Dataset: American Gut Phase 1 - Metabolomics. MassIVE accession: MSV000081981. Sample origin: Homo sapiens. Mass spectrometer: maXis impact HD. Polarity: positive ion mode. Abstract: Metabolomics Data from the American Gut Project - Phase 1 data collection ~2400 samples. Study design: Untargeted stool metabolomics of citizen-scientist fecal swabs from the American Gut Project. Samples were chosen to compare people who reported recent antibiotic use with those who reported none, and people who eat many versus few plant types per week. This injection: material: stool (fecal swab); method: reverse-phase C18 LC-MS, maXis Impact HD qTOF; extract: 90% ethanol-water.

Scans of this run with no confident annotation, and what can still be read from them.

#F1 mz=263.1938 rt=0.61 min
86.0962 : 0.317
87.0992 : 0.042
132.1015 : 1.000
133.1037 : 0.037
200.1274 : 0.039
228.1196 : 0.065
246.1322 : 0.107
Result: The ion at 132.1015 would be the monomer if this is a proton-bound dimer.

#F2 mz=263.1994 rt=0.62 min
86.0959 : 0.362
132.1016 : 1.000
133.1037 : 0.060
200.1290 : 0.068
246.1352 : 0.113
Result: The ion at 132.1016 would be the monomer if this is a proton-bound dimer. Low-mass fragments fit 86.0959 C5H12N+. Often a marker: 86.0959 (leucine or isoleucine immonium); isomers are possible.

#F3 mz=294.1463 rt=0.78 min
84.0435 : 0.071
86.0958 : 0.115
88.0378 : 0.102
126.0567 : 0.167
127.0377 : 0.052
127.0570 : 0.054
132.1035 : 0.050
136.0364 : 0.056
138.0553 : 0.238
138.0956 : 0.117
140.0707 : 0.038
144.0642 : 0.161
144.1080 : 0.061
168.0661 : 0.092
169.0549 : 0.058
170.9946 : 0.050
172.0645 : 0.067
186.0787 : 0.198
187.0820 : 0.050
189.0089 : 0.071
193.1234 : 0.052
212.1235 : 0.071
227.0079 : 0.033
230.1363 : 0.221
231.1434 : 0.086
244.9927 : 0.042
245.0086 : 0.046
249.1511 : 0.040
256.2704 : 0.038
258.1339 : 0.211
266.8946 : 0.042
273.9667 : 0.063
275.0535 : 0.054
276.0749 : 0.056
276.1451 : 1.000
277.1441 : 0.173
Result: Low-mass fragments fit 138.0553 C7H8NO2+, 86.0958 C5H12N+.

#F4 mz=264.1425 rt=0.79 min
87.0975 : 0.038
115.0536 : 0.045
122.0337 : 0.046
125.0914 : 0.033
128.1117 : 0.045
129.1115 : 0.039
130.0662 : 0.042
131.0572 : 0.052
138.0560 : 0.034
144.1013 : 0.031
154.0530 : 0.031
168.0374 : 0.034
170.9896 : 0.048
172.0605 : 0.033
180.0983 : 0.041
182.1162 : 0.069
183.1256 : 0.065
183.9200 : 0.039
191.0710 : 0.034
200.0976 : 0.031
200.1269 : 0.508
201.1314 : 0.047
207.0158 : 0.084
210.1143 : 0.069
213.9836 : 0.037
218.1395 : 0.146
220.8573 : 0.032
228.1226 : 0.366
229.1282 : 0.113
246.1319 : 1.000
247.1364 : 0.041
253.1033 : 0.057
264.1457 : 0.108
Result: Mass differences fit H2O to 246.1319, CH2O2 + H2O to 200.1269.

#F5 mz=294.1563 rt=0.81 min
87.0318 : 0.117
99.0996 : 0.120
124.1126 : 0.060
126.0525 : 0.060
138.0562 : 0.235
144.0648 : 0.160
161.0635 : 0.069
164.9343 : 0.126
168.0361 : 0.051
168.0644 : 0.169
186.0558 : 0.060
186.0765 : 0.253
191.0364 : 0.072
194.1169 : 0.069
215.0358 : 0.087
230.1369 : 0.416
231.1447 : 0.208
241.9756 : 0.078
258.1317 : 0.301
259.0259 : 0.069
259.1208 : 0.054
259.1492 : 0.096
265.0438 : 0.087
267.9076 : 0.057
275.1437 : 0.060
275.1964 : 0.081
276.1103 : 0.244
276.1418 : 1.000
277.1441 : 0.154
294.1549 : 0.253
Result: Ion formula probably C12H24NO7+. This scan alone may not settle the call.

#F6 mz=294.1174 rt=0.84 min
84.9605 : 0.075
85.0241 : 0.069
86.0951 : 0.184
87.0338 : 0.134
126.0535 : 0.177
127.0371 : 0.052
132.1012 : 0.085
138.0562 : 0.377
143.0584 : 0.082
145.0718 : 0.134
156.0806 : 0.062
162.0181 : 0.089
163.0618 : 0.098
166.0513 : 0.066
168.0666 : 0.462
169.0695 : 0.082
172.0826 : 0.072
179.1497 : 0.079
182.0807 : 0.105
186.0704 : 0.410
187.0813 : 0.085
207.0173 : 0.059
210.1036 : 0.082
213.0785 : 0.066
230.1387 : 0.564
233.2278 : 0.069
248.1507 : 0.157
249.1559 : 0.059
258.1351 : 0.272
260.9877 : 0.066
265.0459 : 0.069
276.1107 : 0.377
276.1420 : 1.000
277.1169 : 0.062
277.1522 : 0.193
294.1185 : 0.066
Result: Ion formula probably C11H20NO8+. Another ion of the same compound would help confirm this.

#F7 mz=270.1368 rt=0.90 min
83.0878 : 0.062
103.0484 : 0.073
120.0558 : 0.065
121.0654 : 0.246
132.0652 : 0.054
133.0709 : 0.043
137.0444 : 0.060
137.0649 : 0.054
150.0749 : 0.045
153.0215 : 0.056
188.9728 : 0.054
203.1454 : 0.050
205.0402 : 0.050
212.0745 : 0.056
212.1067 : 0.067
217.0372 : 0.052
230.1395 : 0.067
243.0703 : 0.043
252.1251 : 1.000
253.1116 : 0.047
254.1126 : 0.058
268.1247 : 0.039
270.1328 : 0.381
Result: Mass differences fit H2O to 252.1251. Candidate ion formulas, none certain: C13H21ClN3O+, score 0.52. The first would be C13H20ClN3O as [M+H]+. If C13H21ClN3O+: assigned ions: 252.1251 C13H19ClN3+, 121.0654 C8H9O+, 120.0558 C6H6N3+.

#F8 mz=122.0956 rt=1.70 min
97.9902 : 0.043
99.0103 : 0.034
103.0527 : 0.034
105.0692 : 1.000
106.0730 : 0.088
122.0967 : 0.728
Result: Mass differences fit NH3 to 105.0692. Low-mass fragments fit 105.0692 C8H9+.

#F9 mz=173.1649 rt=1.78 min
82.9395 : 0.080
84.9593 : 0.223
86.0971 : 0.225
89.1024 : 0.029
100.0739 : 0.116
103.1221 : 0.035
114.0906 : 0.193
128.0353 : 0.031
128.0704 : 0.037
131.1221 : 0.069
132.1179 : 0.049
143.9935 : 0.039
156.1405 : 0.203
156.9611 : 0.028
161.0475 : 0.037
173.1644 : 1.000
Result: Mass differences fit C3H9N to 114.0906. Fragment formulas: 114.0906 C6H12NO+, 103.1221 C5H15N2+, 86.0971 C5H12N+. Likely formula C9H20N2O ([M+H]+, ion C9H21N2O+).

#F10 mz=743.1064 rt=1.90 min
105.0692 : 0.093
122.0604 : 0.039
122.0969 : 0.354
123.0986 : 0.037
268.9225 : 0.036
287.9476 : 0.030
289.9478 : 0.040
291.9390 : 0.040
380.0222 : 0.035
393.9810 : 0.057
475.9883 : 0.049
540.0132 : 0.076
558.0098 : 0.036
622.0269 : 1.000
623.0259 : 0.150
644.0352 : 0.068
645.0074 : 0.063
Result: Low-mass fragments fit 122.0969 C8H12N+, 105.0692 C8H9+.

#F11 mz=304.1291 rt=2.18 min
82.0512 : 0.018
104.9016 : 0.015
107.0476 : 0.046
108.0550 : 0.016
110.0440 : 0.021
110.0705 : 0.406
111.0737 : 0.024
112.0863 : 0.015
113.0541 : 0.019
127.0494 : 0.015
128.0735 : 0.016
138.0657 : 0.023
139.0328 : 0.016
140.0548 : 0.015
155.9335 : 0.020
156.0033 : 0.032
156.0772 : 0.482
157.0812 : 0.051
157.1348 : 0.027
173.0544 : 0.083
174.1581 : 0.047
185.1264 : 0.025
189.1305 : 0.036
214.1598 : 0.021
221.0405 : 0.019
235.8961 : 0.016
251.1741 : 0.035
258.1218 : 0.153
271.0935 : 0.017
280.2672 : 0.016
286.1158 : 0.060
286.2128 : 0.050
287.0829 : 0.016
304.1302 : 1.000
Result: Fragment formulas: 156.0772 C6H10N3O2+, 110.0705 C5H8N3+. Likely formula C15H17N3O4 ([M+H]+, ion C15H18N3O4+). Likely class: Carboxylic acids and derivatives. Estimated probability 0.85.

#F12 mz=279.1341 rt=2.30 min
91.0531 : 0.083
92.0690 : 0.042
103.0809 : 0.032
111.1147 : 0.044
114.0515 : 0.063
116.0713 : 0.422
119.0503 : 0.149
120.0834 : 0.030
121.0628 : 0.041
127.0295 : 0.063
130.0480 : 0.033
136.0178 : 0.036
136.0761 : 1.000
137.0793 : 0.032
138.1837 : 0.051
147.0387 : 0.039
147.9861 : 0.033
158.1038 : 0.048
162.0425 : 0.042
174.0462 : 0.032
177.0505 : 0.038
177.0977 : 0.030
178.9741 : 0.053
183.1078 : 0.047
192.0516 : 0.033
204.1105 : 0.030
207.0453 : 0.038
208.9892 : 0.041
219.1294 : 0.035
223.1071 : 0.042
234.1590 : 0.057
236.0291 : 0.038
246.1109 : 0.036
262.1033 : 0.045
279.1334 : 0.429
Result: Assigned ions: 136.0761 C8H10NO+, 116.0713 C5H10NO2+, 91.0531 C7H7+. Likely tyrosyl-proline, NC(Cc1ccc(O)cc1)C(=O)N1CCCC1C(=O)O or a close isomer (C14H18N2O4, [M+H]+). Likely class: Carboxylic acids and derivatives. Estimated probability 0.74.
Structure candidates for C14H18N2O4 [M+H]+, most likely first: tyrosyl-proline, NC(Cc1ccc(O)cc1)C(=O)N1CCCC1C(=O)O, p=45%; other, p=55%

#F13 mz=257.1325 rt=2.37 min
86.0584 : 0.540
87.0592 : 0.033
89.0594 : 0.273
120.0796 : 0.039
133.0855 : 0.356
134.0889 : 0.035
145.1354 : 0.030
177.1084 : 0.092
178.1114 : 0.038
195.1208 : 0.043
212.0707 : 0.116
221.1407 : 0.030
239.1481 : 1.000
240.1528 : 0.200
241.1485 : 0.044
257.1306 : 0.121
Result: Low-mass fragments fit 89.0594 C4H9O2+. Often a marker: 89.0594 (polyethylene glycol unit); isomers are possible.

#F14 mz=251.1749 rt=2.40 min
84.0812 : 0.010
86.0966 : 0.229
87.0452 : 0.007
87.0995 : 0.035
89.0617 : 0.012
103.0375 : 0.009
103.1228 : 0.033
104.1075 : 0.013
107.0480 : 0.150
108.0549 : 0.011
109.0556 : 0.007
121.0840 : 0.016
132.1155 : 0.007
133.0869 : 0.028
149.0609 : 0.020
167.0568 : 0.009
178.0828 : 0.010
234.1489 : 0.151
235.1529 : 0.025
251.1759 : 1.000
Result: Mass differences fit NH3 to 234.1489. Low-mass fragments fit 104.1075 C5H14NO+, 103.1228 C5H15N2+, 86.0966 C5H12N+. Often a marker: 86.0966 (leucine or isoleucine immonium); isomers are possible.

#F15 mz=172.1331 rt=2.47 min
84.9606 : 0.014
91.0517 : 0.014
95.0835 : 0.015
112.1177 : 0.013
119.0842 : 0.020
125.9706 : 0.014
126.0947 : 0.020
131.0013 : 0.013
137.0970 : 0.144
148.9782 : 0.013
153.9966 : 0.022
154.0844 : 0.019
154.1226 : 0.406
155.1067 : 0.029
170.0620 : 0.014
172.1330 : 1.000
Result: Mass differences fit H2O to 154.1226. [M+H]+ of C9H17NO2; a weak lead is gabapentin, NCC1(CC(=O)O)CCCCC1 or something close to it. This scan alone may not settle the call. Estimated probability 0.54.
Structure candidates for C9H17NO2 [M+H]+, most likely first: gabapentin, NCC1(CC(=O)O)CCCCC1, p=40%; other, p=60%

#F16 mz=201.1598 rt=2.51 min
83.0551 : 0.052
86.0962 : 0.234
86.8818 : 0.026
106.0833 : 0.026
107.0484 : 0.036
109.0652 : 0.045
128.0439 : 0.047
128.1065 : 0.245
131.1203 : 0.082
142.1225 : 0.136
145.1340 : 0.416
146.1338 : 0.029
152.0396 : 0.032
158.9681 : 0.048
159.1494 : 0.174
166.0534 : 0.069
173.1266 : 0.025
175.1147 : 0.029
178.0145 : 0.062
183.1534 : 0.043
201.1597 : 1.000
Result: Mass differences fit C2H2O to 159.1494. Fragment formulas: 159.1494 C8H19N2O+, 145.1340 C7H17N2O+, 142.1225 C8H16NO+, 128.1065 C7H14NO+, 109.0652 C7H9O+, 86.0962 C5H12N+. [M+H]+ of C10H20N2O2; a weak lead is CCC(=O)NCCCCCNC(C)=O or something close to it. The candidate was generated in silico. Estimated probability 0.89.
Structure candidates for C10H20N2O2 [M+H]+, most likely first: CCC(=O)NCCCCCNC(C)=O (in silico), p=89%; other, p=11%
